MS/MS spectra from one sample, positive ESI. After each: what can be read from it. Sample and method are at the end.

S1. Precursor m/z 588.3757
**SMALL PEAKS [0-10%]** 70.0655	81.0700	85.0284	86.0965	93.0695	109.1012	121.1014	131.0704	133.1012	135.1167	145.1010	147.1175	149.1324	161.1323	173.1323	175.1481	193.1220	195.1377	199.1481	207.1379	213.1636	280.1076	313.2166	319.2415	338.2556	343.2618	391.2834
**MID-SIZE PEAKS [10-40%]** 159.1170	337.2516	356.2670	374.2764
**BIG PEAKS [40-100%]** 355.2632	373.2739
Ion C30H54NO10+, likely [M+NH4]+ of C30H50O10; structure open. Much of the strong signal is not assigned to this ion. It comes off at 206 s.

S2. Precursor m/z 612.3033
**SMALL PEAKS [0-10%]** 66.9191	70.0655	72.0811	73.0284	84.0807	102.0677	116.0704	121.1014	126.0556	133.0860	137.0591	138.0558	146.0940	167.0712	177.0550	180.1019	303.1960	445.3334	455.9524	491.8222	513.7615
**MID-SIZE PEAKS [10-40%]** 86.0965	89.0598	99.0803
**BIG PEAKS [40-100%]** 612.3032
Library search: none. No formula scored well. Small ions: 133.0860 C6H13O3+, 126.0556 C6H8NO2+, 121.1014 C9H13+, 116.0704 C5H10NO2+, 89.0598 C4H9O2+, 86.0965 C5H12N+, 84.0807 C5H10N+, 73.0284 C3H5O2+, 72.0811 C4H10N+, 70.0655 C4H8N+. It comes off at 206 s.

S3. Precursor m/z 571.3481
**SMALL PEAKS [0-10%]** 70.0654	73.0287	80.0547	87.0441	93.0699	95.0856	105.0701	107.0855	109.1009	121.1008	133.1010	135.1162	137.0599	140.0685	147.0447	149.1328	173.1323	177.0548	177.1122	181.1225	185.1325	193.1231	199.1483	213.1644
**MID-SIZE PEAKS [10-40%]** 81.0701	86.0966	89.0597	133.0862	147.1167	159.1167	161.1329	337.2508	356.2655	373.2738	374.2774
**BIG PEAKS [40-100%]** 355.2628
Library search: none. No formula scored well. Small ions: 173.1323 C13H17+, 161.1329 C12H17+, 159.1167 C12H15+, 149.1328 C11H17+, 147.1167 C11H15+, 133.0862 C6H13O3+, 107.0855 C8H11+, 105.0701 C8H9+, 95.0856 C7H11+, 89.0597 C4H9O2+, 86.0966 C5H12N+, 81.0701 C6H9+, 70.0654 C4H8N+. It comes off at 206 s.

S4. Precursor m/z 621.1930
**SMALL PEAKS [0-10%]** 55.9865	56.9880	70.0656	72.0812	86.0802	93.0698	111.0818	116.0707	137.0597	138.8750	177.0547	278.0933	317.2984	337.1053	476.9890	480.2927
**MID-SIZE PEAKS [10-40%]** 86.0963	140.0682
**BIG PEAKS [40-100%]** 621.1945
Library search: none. No formula scored well. Small ions: 116.0707 C5H10NO2+, 93.0698 C7H9+, 86.0963 C5H12N+, 72.0812 C4H10N+, 70.0656 C4H8N+. It comes off at 207 s.

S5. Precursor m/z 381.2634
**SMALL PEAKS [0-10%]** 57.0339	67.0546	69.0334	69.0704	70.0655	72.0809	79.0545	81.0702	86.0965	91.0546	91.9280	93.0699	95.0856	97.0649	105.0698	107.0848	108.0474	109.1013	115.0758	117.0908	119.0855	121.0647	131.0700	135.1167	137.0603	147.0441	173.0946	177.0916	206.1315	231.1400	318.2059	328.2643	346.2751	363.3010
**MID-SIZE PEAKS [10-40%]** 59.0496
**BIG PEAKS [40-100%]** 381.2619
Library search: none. No formula scored well. Small ions: 137.0603 C8H9O2+, 135.1167 C10H15+, 121.0647 C8H9O+, 119.0855 C9H11+, 115.0758 C6H11O2+, 109.1013 C8H13+, 107.0848 C8H11+, 105.0698 C8H9+, 97.0649 C6H9O+, 95.0856 C7H11+, 93.0699 C7H9+, 91.0546 C7H7+, 86.0965 C5H12N+, 81.0702 C6H9+, 79.0545 C6H7+, 72.0809 C4H10N+, 70.0655 C4H8N+, 69.0704 C5H9+, 67.0546 C5H7+, 59.0496 C3H7O+, 57.0339 C3H5O+. It comes off at 207 s.

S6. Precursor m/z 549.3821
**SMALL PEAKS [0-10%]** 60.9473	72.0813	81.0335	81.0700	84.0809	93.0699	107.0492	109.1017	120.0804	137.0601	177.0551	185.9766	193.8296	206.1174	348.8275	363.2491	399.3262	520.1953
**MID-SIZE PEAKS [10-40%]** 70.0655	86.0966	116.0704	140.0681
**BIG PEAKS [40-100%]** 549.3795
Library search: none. No formula scored well. Small ions: 137.0601 C8H9O2+, 120.0804 C8H10N+, 116.0704 C5H10NO2+, 109.1017 C8H13+, 107.0492 C7H7O+, 93.0699 C7H9+, 86.0966 C5H12N+, 84.0809 C5H10N+, 81.0700 C6H9+, 81.0335 C5H5O+, 72.0813 C4H10N+, 70.0655 C4H8N+. It comes off at 207 s.

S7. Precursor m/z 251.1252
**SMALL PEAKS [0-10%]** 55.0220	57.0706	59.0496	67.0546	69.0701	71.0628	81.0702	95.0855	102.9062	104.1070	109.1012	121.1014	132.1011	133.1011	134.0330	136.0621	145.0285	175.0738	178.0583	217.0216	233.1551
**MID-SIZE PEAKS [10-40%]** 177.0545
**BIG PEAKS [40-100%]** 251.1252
Tentative composition C12H20NaO4+. It comes off at 208 s.

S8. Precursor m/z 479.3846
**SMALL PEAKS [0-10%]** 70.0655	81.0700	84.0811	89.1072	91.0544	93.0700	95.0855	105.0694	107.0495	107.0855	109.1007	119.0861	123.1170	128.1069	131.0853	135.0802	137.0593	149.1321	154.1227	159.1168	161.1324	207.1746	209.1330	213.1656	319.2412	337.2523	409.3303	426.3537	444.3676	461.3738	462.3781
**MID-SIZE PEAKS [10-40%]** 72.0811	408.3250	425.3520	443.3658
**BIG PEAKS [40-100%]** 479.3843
Likely Putrescine-CA, CC(CCC(=O)NCCCCN)C1CCC2C3C(O)CC4CC(O)CCC4(C)C3CC(O)C12C or a close isomer (C28H50N2O4, [M+H]+). It comes off at 208 s.
Peaks:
- 70.0655 = C4H8N+
- 72.0811 = C4H10N+
- 81.0700 = C6H9+
- 84.0811 = C5H10N+
- 89.1072 = C4H13N2+
- 91.0544 = C7H7+
- 93.0700 = C7H9+
- 95.0855 = C7H11+
- 105.0694 = C8H9+
- 107.0495 = C7H7O+
- 107.0855 = C8H11+
- 109.1007 = C8H13+
- 119.0861 = C9H11+
- 123.1170 = C9H15+
- 128.1069 = C7H14NO+
- 131.0853 = C10H11+
- 135.0802 = C9H11O+
- 137.0593 = C8H9O2+
- 149.1321 = C11H17+
- 154.1227 = C9H16NO+
- 159.1168 = C12H15+
- 161.1324 = C12H17+
- 207.1746 = C14H23O+
- 209.1330 = C16H17+
- 408.3250 = C28H42NO+
- 409.3303 = C25H45O4+
- 425.3520 = C28H45N2O+
- 461.3738 = C28H49N2O3+
- 479.3843 = C28H51N2O4+ precursor
Ranked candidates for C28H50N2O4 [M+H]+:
- Putrescine-CA, CC(CCC(=O)NCCCCN)C1CCC2C3C(O)CC4CC(O)CCC4(C)C3CC(O)C12C, p=0.23
- CC(CCC(=O)NCCCCN)C1C(O)CC2C3C(O)CC4CC(O)CCC4(C)C3CCC21C (in silico), p=0.06
- something else, p=0.71

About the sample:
Organism or sample type: Mus musculus
Mass spectrometer: Q Exactive
Preparation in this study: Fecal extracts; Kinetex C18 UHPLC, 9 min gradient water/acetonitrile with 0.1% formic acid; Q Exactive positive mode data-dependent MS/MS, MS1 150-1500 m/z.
Material: feces
Method: C18 UHPLC, Q Exactive, positive mode
Strain: C57BL/6N
Data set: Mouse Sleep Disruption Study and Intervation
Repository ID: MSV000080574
